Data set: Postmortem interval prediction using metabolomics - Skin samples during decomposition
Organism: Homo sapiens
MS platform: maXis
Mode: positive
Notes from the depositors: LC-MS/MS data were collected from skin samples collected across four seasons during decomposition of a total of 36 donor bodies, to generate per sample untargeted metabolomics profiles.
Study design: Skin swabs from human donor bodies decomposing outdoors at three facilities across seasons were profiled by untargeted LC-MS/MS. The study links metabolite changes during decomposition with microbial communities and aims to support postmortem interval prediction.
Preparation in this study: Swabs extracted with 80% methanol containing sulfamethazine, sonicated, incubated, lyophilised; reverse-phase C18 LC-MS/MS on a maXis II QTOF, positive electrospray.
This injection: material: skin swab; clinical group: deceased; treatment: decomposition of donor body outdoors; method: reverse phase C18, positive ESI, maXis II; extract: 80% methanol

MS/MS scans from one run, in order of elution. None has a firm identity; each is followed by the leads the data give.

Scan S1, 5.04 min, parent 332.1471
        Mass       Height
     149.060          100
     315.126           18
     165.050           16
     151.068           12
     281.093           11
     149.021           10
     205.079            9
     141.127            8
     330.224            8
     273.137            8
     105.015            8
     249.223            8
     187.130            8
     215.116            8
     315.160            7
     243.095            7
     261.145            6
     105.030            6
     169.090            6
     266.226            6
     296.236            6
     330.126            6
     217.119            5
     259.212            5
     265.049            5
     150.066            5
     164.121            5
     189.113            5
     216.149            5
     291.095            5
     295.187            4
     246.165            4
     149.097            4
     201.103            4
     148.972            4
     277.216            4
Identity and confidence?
Ion formula probably C18H22NO5+. (p = 0.54).
Peak formulas, by exact mass: 141.127 = C9H17O+ | 149.060 = C9H9O2+ | 189.113 = C9H17O4+ | 315.126 = C18H19O5+

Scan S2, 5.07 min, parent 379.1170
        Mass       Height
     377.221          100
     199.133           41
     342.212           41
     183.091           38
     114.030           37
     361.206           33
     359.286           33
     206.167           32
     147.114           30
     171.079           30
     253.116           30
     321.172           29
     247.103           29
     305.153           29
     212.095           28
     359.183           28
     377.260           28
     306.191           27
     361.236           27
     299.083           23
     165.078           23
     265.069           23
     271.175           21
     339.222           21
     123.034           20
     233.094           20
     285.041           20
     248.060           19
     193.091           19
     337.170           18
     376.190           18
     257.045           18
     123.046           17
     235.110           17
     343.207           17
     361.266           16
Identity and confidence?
Ion formula probably C20H20NaO6+. Another ion of the same compound would help confirm this.

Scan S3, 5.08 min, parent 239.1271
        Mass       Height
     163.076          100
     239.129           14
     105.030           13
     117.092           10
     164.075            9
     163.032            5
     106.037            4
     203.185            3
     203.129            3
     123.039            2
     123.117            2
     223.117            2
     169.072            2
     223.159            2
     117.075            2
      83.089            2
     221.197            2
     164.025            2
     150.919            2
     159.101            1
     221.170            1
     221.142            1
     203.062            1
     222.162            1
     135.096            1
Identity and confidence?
Likely formula C13H18O4 ([M+H]+, ion C13H19O4+). Class: Benzene and substituted derivatives. A better scan would help confirm this. (p = 0.93).
Candidates for C13H18O4 [M+H]+, with the chance of each: 0.17 1-(2-hydroxypropoxy)propan-2-yl benzoate, CC(O)COCC(C)OC(=O)c1ccccc1 | 0.08 1-(1-hydroxypropan-2-yloxy)propan-2-yl benzoate, CC(CO)OCC(C)OC(=O)c1ccccc1 | 0.08 2-(2-hydroxypropoxy)propyl benzoate, CC(O)COC(C)COC(=O)c1ccccc1 | 0.05 3-(3-hydroxypropoxy)propyl benzoate, O=C(OCCCOCCCO)c1ccccc1 | 0.04 2-(1-hydroxypropan-2-yloxy)propyl benzoate, CC(CO)OC(C)COC(=O)c1ccccc1 | 0.58 something else
Peak formulas, by exact mass: 117.092 = C6H13O2+ | 163.076 = C10H11O2+ | 239.129 = precursor

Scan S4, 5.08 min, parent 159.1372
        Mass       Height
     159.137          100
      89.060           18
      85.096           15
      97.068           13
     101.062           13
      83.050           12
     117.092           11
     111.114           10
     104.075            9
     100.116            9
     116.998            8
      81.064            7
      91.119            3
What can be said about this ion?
Likely formula C9H18O2 ([M+H]+, ion C9H19O2+).

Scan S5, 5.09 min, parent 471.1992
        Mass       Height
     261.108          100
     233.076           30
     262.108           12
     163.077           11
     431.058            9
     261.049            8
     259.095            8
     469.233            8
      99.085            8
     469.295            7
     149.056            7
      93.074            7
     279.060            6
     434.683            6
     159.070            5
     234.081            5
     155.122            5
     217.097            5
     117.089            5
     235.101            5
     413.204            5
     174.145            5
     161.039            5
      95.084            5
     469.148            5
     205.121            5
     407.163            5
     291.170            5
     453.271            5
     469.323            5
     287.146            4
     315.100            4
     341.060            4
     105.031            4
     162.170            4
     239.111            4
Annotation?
Likely formula C24H32O8 ([M+Na]+, ion C24H32NaO8+). A better scan would help confirm this. (p = 0.77).
Peak formulas, by exact mass: 105.031 = C5H6NaO+ | 117.089 = C6H13O2+ | 149.056 = C7H10NaO2+ | 163.077 = C10H11O2+ | 239.111 = C9H19O7+ | 261.108 = C13H18NaO4+ | 279.060 = C15H12NaO4+ | 291.170 = C19H24NaO+ | 315.100 = C21H15O3+ | 341.060 = C16H14NaO7+ | 407.163 = C19H28NaO8+

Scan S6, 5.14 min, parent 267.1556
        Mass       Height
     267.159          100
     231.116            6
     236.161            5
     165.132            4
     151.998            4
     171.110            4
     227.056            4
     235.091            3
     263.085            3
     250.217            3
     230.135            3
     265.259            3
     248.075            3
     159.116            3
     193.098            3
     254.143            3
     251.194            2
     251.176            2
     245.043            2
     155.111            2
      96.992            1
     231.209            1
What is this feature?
Ion formula probably C15H23O4+. A better scan would help confirm this.

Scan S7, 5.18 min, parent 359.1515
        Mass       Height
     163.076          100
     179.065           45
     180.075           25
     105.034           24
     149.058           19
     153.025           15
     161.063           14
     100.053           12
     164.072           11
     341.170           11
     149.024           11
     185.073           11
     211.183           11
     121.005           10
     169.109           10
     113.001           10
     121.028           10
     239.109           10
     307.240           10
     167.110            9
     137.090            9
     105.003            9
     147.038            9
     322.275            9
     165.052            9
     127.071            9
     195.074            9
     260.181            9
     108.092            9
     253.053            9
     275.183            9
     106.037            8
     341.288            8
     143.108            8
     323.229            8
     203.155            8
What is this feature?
Likely formula C20H22O6 ([M+H]+, ion C20H23O6+). A better scan would help confirm this. (p = 0.76).
Peak formulas, by exact mass: 105.034 = C7H5O+ | 121.028 = C7H5O2+ | 143.108 = C8H15O2+ | 149.024 = C8H5O3+ | 149.058 = C9H9O2+ | 163.076 = C10H11O2+ | 239.109 = C16H15O2+

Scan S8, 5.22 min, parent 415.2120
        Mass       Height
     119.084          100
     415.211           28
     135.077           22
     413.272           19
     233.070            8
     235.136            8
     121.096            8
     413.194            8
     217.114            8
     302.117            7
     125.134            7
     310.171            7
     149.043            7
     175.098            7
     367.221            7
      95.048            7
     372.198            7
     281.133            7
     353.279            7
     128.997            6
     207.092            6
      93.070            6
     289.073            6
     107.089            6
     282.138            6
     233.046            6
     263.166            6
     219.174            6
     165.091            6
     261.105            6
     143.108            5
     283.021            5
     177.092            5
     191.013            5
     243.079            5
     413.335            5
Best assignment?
Likely formula C24H30O6 ([M+H]+, ion C24H31O6+). A better scan would help confirm this. (p = 0.76).
Candidates for C24H30O6 [M+H]+, with the chance of each: 0.07 Austinoneol, C=C1C2(C)CC3=C(C)C4(C=CC(=O)OC4(C)C)CCC3(C)C1(C(=O)OC)C(=O)C2O | 0.03 CCc1ccc(C2OC3COC(c4ccc(CC)cc4)OC3C(C(O)CO)O2)cc1 | 0.90 something else
Peak formulas, by exact mass: 93.070 = C7H9+ | 95.048 = C6H7O+ | 119.084 = C9H11+ | 143.108 = C8H15O2+ | 149.043 = C5H9O5+ | 165.091 = C10H13O2+ | 175.098 = C8H15O4+ | 177.092 = C11H13O2+ | 219.174 = C15H23O+ | 233.046 = C12H9O5+ | 263.166 = C16H23O3+ | 281.133 = C22H17+ | 289.073 = C15H13O6+ | 415.211 = precursor

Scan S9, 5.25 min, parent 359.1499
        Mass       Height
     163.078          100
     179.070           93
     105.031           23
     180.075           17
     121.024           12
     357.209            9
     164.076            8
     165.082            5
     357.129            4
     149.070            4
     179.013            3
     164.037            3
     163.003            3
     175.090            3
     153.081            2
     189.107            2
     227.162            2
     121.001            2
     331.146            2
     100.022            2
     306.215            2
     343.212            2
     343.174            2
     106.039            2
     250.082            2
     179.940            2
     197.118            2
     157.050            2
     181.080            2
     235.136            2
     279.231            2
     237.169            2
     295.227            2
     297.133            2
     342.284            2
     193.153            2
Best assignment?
Composition C20H23O6+; not identified further. A better scan would help confirm this. Some main peaks are unassigned, so the spectrum may be mixed.

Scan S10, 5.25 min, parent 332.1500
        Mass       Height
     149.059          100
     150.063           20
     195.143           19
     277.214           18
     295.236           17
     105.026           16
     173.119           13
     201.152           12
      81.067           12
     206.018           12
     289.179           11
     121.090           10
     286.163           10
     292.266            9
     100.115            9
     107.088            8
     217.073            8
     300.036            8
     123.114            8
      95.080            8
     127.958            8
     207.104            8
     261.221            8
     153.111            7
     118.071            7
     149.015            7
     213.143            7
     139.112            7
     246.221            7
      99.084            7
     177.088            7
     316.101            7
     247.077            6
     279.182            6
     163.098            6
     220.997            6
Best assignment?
Ion formula probably C18H22NO5+. (p = 0.54).
Peak formulas, by exact mass: 139.112 = C9H15O+ | 149.059 = C9H9O2+ | 163.098 = C7H15O4+ | 247.077 = C17H11O2+

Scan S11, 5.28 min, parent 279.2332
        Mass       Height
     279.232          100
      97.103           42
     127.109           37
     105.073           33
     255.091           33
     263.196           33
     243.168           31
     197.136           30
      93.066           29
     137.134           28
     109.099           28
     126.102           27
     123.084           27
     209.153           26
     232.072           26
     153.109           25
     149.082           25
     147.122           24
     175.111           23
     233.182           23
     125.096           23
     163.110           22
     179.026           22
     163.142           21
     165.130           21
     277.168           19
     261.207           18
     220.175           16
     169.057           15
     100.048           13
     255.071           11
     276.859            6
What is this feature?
Composition C18H31O2+; not identified further. A better scan would help confirm this.

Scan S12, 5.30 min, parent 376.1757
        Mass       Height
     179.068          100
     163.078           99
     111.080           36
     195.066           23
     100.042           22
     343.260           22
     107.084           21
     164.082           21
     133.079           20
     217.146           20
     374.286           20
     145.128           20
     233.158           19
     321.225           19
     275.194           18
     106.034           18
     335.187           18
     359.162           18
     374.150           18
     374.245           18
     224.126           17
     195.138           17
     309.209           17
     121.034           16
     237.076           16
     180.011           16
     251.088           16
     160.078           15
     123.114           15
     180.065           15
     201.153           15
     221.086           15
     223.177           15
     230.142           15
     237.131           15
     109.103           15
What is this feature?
Ion formula probably C20H26NO6+. Some main peaks are unassigned, so the spectrum may be mixed.

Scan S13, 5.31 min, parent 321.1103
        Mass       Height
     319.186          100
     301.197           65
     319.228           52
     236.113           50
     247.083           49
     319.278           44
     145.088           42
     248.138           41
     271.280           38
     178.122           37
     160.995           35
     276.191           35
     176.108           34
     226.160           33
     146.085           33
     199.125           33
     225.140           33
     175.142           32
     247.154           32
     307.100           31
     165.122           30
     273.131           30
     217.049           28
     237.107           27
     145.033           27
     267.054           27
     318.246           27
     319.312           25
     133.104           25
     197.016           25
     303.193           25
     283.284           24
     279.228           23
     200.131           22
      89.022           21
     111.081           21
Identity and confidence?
Fragments with one fitting formula: 165.122 C6H17N2O3+, 89.022 C3H5O3+.

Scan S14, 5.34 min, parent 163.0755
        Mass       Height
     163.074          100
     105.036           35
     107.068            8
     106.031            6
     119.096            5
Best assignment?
Composition C10H11O2+; not identified further. A better scan would help confirm this.

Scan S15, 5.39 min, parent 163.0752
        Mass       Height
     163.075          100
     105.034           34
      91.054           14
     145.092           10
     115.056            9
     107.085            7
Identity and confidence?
Likely formula C10H10O2 ([M+H]+, ion C10H11O2+). (p = 0.84).
Candidates for C10H10O2 [M+H]+, with the chance of each: 0.25 Benzoylacetone, CC(=O)CC(=O)c1ccccc1 | 0.14 1-(7-methoxycyclohepta-1,3,4,6-tetraen-1-yl)ethanone, COC1=CC=C=CC=C1C(C)=O | 0.10 Allyl benzoate, C=CCOC(=O)c1ccccc1 | 0.03 OCC#CC#CC=C=CCCO (in silico) | 0.48 something else
Peak formulas, by exact mass: 91.054 = C7H7+ | 105.034 = C7H5O+ | 107.085 = C8H11+ | 163.075 = precursor
